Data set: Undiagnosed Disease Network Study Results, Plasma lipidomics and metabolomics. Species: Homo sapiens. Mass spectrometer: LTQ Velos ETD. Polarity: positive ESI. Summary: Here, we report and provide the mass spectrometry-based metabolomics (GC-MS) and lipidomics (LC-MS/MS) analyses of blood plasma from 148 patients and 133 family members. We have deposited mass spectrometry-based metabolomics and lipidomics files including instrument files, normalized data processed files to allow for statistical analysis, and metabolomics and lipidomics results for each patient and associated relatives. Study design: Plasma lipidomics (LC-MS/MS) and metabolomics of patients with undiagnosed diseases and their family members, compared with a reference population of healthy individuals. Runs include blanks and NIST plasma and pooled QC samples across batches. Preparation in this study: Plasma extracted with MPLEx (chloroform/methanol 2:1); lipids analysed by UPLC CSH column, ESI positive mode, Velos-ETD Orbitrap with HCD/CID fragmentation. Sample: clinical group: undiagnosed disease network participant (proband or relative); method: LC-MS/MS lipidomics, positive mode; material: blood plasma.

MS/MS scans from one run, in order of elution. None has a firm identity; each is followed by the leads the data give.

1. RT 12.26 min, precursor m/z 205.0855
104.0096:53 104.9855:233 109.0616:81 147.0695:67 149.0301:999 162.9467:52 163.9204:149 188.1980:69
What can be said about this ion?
Ion formula probably C12H13O3+. This scan alone may not settle the call. Much of the strong signal is not assigned to this ion.

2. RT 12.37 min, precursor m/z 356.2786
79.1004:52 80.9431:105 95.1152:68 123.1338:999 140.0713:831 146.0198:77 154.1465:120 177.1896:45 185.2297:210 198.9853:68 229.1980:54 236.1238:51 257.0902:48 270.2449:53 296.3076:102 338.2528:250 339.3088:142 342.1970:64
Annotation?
Ion formula probably C20H38NO4+. Much of the strong signal is not assigned to this ion.

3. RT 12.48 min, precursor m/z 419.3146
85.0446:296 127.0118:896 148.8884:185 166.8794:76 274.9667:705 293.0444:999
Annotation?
Ion formula probably C26H43O4+. This scan alone may not settle the call. Much of the strong signal is not assigned to this ion.

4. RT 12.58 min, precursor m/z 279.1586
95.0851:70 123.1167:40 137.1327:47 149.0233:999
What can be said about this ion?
[M+H]+ of C16H22O4; a weak lead is Dibutyl phthalate, CCCCOC(=O)c1ccccc1C(=O)OCCCC or something close to it. Class: Benzene and substituted derivatives. Confidence 0.51.
Chance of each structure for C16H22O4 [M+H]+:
- Dibutyl phthalate, CCCCOC(=O)c1ccccc1C(=O)OCCCC 51%
- Diisobutyl phthalate, CC(C)COC(=O)c1ccccc1C(=O)OCC(C)C 7%
- MEHP, CCCCC(CC)COC(=O)c1ccccc1C(=O)O 5%
- other 37%
Fragment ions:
- 149.0233 C8H5O3+
- 137.1327 C10H17+
- 123.1167 C9H15+
- 95.0851 C7H11+

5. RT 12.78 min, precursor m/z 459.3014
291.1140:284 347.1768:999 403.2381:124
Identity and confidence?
Ion formula probably C28H44O3P+. Class: Benzene and substituted derivatives. Confidence 0.78.
Chance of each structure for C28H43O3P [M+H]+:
- bis(2,4-ditert-butylphenyl) hydrogen phosphite, CC(C)(C)c1ccc(OP(O)Oc2ccc(C(C)(C)C)cc2C(C)(C)C)c(C(C)(C)C)c1 45%
- other 55%
Fragment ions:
- 403.2381 C24H36O3P+ loss of C4H8
- 347.1768 C20H28O3P+
- 291.1140 C16H20O3P+

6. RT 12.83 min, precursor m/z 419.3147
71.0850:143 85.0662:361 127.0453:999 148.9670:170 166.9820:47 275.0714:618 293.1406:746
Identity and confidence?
Ion formula probably C26H43O4+. Much of the strong signal is not assigned to this ion.

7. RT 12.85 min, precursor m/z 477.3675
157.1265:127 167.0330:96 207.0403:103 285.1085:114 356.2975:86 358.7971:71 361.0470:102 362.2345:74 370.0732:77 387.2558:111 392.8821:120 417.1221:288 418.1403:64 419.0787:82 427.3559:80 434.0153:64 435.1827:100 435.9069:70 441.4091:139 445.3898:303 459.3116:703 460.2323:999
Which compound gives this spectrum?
Ion formula probably C28H49N2O4+. This scan alone may not settle the call. Much of the strong signal is not assigned to this ion.

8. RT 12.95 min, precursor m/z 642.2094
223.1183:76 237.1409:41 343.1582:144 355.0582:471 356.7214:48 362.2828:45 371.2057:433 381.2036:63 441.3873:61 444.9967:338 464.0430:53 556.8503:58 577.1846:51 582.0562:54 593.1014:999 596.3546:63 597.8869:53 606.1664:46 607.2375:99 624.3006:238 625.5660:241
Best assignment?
Likely siloxane background ion. This scan alone may not settle the call. Confidence 0.93.

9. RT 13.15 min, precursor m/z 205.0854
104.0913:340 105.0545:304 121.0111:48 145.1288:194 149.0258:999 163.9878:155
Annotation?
Ion formula probably C12H13O3+. This scan alone may not settle the call. Much of the strong signal is not assigned to this ion.

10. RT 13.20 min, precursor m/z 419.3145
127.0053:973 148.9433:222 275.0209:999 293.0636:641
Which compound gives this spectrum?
Ion formula probably C26H43O4+. This scan alone may not settle the call. Much of the strong signal is not assigned to this ion.

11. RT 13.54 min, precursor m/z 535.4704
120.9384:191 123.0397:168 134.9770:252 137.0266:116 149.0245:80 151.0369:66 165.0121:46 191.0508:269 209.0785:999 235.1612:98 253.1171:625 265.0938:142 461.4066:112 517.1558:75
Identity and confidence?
Composition C34H63O4+; not identified further. This scan alone may not settle the call. Much of the strong signal is not assigned to this ion.

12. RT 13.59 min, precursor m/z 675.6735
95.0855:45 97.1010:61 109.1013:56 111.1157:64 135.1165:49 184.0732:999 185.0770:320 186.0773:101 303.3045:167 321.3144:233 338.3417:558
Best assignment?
The ion at 338.3417 would be the monomer if this is a proton-bound dimer. Fragments with one fitting formula: 111.1157 C8H15+, 109.1013 C8H13+, 97.1010 C7H13+.

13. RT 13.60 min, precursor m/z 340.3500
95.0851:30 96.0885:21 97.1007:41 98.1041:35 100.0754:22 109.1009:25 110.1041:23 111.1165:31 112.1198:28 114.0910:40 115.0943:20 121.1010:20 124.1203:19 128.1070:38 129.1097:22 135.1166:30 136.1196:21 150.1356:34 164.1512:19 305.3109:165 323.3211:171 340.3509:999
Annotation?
Fragments with one fitting formula: 135.1166 C10H15+, 128.1070 C7H14NO+, 121.1010 C9H13+, 111.1165 C8H15+, 109.1009 C8H13+, 97.1007 C7H13+, 95.0851 C7H11+.

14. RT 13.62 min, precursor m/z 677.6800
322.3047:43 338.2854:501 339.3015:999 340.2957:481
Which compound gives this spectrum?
Ion formula probably C44H87N2O2+. The selected precursor is its M+2 isotope peak. Confidence 0.57.

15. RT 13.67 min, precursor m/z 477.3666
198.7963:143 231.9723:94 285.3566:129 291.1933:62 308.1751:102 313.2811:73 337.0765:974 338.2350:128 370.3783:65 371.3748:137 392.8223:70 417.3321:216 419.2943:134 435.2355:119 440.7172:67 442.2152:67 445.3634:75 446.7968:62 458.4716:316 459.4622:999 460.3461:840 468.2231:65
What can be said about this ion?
Ion formula probably C28H49N2O4+. This scan alone may not settle the call. Much of the strong signal is not assigned to this ion.

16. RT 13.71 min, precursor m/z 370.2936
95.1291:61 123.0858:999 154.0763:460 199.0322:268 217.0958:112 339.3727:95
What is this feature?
Ion formula probably C21H40NO4+. This scan alone may not settle the call.

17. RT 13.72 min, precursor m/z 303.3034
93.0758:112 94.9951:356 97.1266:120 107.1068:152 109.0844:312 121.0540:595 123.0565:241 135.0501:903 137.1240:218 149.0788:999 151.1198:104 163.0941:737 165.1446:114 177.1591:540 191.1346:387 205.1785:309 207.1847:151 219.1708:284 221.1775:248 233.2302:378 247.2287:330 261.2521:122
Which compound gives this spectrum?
Composition C22H39+; not identified further. This scan alone may not settle the call. Much of the strong signal is not assigned to this ion.

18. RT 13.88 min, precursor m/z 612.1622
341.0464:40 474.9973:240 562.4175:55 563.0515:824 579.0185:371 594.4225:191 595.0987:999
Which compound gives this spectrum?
Likely siloxane background ion. This scan alone may not settle the call. Confidence 0.93.

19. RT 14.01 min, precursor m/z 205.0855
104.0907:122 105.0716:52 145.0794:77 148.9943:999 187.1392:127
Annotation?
Ion formula probably C12H13O3+. This scan alone may not settle the call. Much of the strong signal is not assigned to this ion.

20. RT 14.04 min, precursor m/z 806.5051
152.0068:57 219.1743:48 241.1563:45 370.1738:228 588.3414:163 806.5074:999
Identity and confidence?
[M+Na]+ of C48H69N3O6; a weak lead is CC(C)Cc1cc(Cn2c(=O)n(Cc3cc(CC(C)C)c(O)c(C(C)(C)C)c3)c(=O)n(Cc3cc(CC(C)C)c(O)c(C(C)(C)C)c3)c2=O)cc(C(C)(C)C)c1O or something close to it. Class: Benzene and substituted derivatives. Confidence 0.51.
Chance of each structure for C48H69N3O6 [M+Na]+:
- Irganox 3114, CC(C)(C)c1cc(Cn2c(=O)n(Cc3cc(C(C)(C)C)c(O)c(C(C)(C)C)c3)c(=O)n(Cc3cc(C(C)(C)C)c(O)c(C(C)(C)C)c3)c2=O)cc(C(C)(C)C)c1O 30%
- CC(C)Cc1cc(Cn2c(=O)n(Cc3cc(CC(C)C)c(O)c(C(C)(C)C)c3)c(=O)n(Cc3cc(CC(C)C)c(O)c(C(C)(C)C)c3)c2=O)cc(C(C)(C)C)c1O 3%
- other 67%
Fragment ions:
- 806.5074 precursor
- 241.1563 C15H22NaO+
- 219.1743 C15H23O+
- 152.0068 C3H3N3NaO3+

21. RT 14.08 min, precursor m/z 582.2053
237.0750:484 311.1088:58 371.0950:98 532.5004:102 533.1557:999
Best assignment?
Candidate ion formulas, none certain: C25H38NNaO11P+, score 0.08.

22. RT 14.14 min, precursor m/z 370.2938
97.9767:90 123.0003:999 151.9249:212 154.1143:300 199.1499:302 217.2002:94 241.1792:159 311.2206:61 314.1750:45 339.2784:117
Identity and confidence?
Ion formula probably C21H40NO4+. This scan alone may not settle the call. Much of the strong signal is not assigned to this ion.
